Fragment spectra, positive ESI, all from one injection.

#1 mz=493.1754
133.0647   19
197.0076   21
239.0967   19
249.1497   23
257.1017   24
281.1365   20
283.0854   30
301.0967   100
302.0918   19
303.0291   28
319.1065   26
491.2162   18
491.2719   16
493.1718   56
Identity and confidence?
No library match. No confident formula. RT 3.2 min.

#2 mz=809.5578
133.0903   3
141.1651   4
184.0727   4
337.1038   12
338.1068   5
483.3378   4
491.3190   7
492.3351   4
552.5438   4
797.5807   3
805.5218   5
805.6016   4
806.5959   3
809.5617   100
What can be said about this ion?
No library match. No confident formula. RT 7.1 min.

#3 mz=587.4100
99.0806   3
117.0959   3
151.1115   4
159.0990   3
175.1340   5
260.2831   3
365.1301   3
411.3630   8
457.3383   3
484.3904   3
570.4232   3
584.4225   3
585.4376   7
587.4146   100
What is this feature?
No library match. No confident formula. Fragments with one fitting formula: 151.1115 C10H15O+, 99.0806 C6H11O+. RT 7.5 min.

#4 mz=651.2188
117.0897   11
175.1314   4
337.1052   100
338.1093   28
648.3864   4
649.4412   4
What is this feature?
The ion is C36H36NaO10+. A better scan would help confirm this. RT 7.8 min.

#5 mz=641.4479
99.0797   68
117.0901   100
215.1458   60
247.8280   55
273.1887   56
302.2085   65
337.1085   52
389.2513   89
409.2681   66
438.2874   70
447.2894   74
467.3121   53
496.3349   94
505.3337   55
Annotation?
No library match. No confident formula. RT 9.8 min.

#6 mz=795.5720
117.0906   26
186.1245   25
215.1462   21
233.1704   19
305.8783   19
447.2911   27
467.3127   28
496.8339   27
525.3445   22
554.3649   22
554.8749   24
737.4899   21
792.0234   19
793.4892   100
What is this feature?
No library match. No confident formula. Fragments with one fitting formula: 117.0906 C6H13O2+. RT 10.6 min.

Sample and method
Sample origin: Homo sapiens
MS platform: maXis
Study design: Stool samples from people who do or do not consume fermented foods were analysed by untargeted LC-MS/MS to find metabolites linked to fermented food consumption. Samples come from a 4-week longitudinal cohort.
Sample metadata: material: feces
Project: Danone fermentation study
Tags: fecal, fermentation, fermented foods
